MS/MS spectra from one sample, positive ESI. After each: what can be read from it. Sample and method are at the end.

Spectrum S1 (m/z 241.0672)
241.0671 100 C9H14NaO6+ (precursor)
181.0475 18 C9H9O4+ loss of H5NaO2
159.0640 3 C7H11O4+ loss of C2H3NaO2
182.0501 3
203.0674 2
205.0848 2
189.0617 2
160.9997 2
217.0597 2
157.1028 2
215.1024 1
145.1065 1
152.0638 1
159.0447 1
203.0403 1
83.0104 1 C2H4NaO2+ loss of C7H10O4
145.0601 1 C8H10NaO+ loss of CH4O5
202.0226 1
Assignment: Tentatively triacetin, CC(=O)OCC(COC(C)=O)OC(C)=O (C9H14O6, [M+Na]+). Estimated probability 0.57. Eluted at 2.4 min.
Possible structures for C9H14O6 [M+Na]+ (probability): triacetin, CC(=O)OCC(COC(C)=O)OC(C)=O 57%; dimethyl 3-acetyloxypentanedioate, COC(=O)CC(CC(=O)OC)OC(C)=O 5%; something else 38%

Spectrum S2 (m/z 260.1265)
260.1265 100 C15H18NO3+ (precursor)
242.1179 39 C15H16NO2+ loss of H2O
188.0705 37 C11H10NO2+ loss of C4H8O
130.0579 8
212.0637 8
210.0927 7
229.0504 7
217.0516 7
243.1126 7
218.0806 6 C12H12NO3+ loss of C3H6
189.0672 6 C15H9+ loss of H9NO3
205.0414 6
192.0818 4
227.0711 4
244.0745 4
144.0839 4
131.0728 4
131.0451 3
Assignment: Likely formula C15H17NO3 ([M+H]+, ion C15H18NO3+). Estimated probability 0.81. Eluted at 2.6 min.
Possible structures for C15H17NO3 [M+H]+ (probability): Platydesmine, COc1c2c(nc3ccccc13)OC(C(C)(C)O)C2 18%; Ribalinine, Cn1c2c(c(=O)c3ccccc31)CC(O)C(C)(C)O2 6%; Cn1c2c(c(=O)c3ccccc31)CC(C(C)(C)O)O2 3%; something else 73%

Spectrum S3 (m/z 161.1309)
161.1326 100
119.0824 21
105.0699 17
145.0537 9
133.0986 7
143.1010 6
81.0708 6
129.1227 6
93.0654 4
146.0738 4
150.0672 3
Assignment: Tentative composition C12H17+. Possibly formed in the source. Eluted at 2.6 min.

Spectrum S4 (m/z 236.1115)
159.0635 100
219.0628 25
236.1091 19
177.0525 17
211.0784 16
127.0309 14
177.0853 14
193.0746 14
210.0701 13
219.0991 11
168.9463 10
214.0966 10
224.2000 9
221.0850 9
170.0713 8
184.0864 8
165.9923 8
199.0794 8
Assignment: Tentative composition C9H18NO6+. Some main peaks are unassigned, so the spectrum may be mixed. Eluted at 2.5 min.

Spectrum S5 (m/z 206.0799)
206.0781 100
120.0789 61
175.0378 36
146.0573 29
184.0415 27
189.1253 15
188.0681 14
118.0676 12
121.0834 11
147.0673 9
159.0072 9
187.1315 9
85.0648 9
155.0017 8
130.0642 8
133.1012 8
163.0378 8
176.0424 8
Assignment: Tentative composition C11H12NO3+. Possibly formed in the source. Eluted at 2.0 min.

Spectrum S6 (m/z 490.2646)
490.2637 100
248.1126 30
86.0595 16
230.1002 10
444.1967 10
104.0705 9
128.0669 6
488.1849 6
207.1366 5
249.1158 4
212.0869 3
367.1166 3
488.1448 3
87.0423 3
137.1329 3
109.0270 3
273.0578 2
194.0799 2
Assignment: Small ions: 137.1329 C10H17+, 104.0705 C4H10NO2+, 87.0423 C4H7O2+, 86.0595 C4H8NO+. Formula: undetermined. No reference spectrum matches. Eluted at 2.0 min.

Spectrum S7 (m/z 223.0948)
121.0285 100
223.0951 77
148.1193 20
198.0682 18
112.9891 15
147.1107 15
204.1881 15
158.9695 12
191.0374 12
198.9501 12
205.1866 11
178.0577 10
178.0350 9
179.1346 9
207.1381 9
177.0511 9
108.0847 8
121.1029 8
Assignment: Tentative composition C12H15O4+. Eluted at 2.5 min.

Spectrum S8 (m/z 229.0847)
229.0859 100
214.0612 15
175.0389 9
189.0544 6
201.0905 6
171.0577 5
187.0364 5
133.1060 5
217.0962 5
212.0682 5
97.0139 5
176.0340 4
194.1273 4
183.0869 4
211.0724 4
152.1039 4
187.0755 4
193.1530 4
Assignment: Ion formula C14H13O3+; adduct and structure open. Eluted at 2.1 min.

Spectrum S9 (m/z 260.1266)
260.1273 100 C15H18NO3+ (precursor)
188.0693 76 C11H10NO2+ loss of C4H8O
242.1169 28 C15H16NO2+ loss of H2O
201.0584 10
205.0439 10
243.1169 8
176.0695 7 C10H10NO2+ loss of C5H8O
213.0499 6
187.0838 5
200.0750 5
239.0858 5
229.1178 4
169.0704 4
235.9463 4
200.1043 4 C13H14NO+ loss of C2H4O2
135.0417 4 C8H7O2+ loss of C7H11NO
190.0176 4
231.0610 4
Assignment: Likely formula C15H17NO3 ([M+H]+, ion C15H18NO3+). Estimated probability 0.83. Eluted at 2.3 min.

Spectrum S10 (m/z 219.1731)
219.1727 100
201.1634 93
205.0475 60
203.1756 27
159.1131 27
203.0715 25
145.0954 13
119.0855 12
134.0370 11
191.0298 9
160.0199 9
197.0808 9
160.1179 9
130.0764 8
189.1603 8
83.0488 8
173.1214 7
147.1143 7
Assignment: Ion formula C15H23O+; adduct and structure open. Eluted at 2.4 min.

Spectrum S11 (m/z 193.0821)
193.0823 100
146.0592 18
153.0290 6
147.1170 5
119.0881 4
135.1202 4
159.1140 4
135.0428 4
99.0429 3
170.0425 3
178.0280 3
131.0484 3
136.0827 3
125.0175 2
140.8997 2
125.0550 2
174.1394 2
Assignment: Ion formula C9H14NaO3+; adduct and structure open. This ion alone may not settle the call. Eluted at 2.0 min.

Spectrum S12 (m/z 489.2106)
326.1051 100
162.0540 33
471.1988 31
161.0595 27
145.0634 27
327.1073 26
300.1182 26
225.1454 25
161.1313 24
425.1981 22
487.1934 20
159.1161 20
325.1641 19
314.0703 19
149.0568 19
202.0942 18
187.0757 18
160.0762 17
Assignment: Tentative composition C26H33O9+. A better scan would help confirm this. Eluted at 2.6 min.

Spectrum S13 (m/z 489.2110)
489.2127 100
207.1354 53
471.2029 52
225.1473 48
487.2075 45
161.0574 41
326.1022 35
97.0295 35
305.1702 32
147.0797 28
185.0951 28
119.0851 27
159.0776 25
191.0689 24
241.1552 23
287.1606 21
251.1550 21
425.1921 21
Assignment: Tentative composition C26H33O9+. Eluted at 2.6 min.

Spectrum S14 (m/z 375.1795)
375.1794 100 C21H27O6+ (precursor)
191.0701 20 C11H11O3+ loss of C10H16O3
315.1590 8 C19H23O4+ loss of C2H4O2
285.1445 7 C18H21O3+ loss of C3H6O3
227.1392 6
259.1686 6 C17H23O2+ loss of C4H4O4
159.0792 6 C11H11O+
347.1841 6 C20H27O5+ loss of CO
279.1340 6 C19H19O2+ loss of C2H8O4
303.1531 5
169.0956 5
241.1560 4 C17H21O+ loss of C4H6O5
163.0733 4 C10H11O2+
121.0622 4
215.1061 4 C14H15O2+ loss of C7H12O4
209.1314 4 C16H17+ loss of C5H10O6
311.1598 4 C20H23O3+ loss of CH2O2 + H2O
231.1009 4 C14H15O3+ loss of C7H12O3
Assignment: Tentative composition C21H27O6+. Estimated probability 0.82. Eluted at 2.6 min.

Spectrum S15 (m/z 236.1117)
159.0640 100 C7H11O4+ loss of C2H7NO2
160.0665 8
185.0976 5
211.0764 5
227.0688 4
99.0435 3
Assignment: Likely triacetin, CC(=O)OCC(COC(C)=O)OC(C)=O (C9H14O6, [M+NH4]+). A better scan would help confirm this. Estimated probability 0.76. Eluted at 2.4 min.
Possible structures for C9H14O6 [M+NH4]+ (probability): triacetin, CC(=O)OCC(COC(C)=O)OC(C)=O 76%; something else 24%

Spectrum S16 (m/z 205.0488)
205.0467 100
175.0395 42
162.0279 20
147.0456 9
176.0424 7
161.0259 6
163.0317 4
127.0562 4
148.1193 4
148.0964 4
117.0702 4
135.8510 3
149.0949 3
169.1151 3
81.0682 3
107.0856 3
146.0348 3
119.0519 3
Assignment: Tentative composition C11H9O4+. Eluted at 2.4 min.

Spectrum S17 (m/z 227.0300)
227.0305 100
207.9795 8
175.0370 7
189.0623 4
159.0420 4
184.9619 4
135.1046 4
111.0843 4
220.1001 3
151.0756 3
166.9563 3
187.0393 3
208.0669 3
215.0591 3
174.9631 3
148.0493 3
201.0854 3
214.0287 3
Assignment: Tentative composition C11H8NaO4+. This ion alone may not settle the call. Eluted at 2.4 min.

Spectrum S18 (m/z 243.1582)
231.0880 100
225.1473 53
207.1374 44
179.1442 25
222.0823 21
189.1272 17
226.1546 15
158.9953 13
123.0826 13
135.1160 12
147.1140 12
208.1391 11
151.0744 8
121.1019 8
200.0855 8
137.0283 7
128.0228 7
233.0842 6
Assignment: Likely formula C13H22O4 ([M+H]+, ion C13H23O4+). Some main peaks are unassigned, so the spectrum may be mixed. Eluted at 2.3 min.

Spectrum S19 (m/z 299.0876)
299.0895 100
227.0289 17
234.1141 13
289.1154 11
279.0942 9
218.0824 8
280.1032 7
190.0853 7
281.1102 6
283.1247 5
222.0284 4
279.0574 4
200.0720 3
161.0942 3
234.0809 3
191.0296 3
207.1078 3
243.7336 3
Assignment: Tentative composition C15H16NaO5+. Eluted at 2.1 min.

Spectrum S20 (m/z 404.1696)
224.1060 100 C15H14NO+ loss of C6H12O6
105.0328 48 C7H5O+
242.1143 37 C15H16NO2+ loss of C6H10O5
242.0788 26 C14H12NO3+ loss of C7H14O4
245.0786 21 C14H13O4+ loss of C7H13NO3
225.1097 13
243.1225 9 C12H19O5+ loss of C9H7NO2
175.0361 6 C10H7O3+
106.0347 5
Assignment: Tentatively O=C(NCC(OC1OC(CO)C(O)C(O)C1O)c1ccccc1)c1ccccc1 or a related isomer (C21H25NO7, [M+H]+). Estimated probability 0.68. Eluted at 2.6 min.
Possible structures for C21H25NO7 [M+H]+ (probability): O=C(NCC(OC1OC(CO)C(O)C(O)C1O)c1ccccc1)c1ccccc1 68%; something else 32%

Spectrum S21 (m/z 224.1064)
105.0321 100 C7H5O+ loss of C8H9N
224.1054 93 C15H14NO+ (precursor)
176.9831 17
119.0789 10
159.9648 10
203.0498 8
207.1353 7
134.0535 7
205.1215 7
111.0784 7
139.0798 7
221.0536 7
106.0366 6
110.1031 6
99.0801 6
163.0792 5
192.1000 5
158.9697 5
Assignment: Ion formula C15H14NO+; adduct and structure open. A better scan would help confirm this. Estimated probability 0.96. Eluted at 2.6 min.

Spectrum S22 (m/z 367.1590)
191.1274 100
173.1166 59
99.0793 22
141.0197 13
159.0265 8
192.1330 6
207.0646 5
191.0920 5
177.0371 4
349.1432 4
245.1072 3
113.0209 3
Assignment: Mass differences fit C6H8O6 to 191.1274. Formula candidates: C16H23N4O6+ (88% of fragment height). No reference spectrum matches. Eluted at 2.3 min.

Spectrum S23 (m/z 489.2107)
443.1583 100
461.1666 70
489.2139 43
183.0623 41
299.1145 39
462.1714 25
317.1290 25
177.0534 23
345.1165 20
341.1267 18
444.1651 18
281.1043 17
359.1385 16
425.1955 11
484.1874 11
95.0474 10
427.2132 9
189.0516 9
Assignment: Tentative composition C26H33O9+. A better scan would help confirm this. Some main peaks are unassigned, so the spectrum may be mixed. Eluted at 2.2 min.

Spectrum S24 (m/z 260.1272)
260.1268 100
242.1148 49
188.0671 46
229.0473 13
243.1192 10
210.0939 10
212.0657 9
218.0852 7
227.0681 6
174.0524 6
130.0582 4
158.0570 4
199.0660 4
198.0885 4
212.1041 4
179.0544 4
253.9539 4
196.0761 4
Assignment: Likely formula C15H17NO3 ([M+H]+, ion C15H18NO3+). Eluted at 2.1 min.

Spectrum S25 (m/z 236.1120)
159.0630 100 C7H11O4+ loss of C2H7NO2
211.0752 22
236.1127 17 C9H18NO6+ (precursor)
185.0997 15
219.1026 12
217.1564 8
183.0789 8
227.0733 7
230.0913 7
212.0764 6
186.1021 6
123.1116 6
121.1013 6
157.0662 6
210.0671 5
99.9856 5
158.0746 4
160.0586 4 C6H10NO4+ loss of C3H8O2
Assignment: Likely triacetin, CC(=O)OCC(COC(C)=O)OC(C)=O (C9H14O6, [M+NH4]+). A better scan would help confirm this. Estimated probability 0.83. Eluted at 2.4 min.
Possible structures for C9H14O6 [M+NH4]+ (probability): triacetin, CC(=O)OCC(COC(C)=O)OC(C)=O 83%; something else 17%

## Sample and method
Sample origin: Citrus sinensis
MS platform: maXis 4G
Preparation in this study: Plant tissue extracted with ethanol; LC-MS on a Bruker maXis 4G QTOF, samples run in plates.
Strain: Valencia
Genotype: rootstock: Swingle
Material: Leaf
Hlb disease rating: 5
Dataset: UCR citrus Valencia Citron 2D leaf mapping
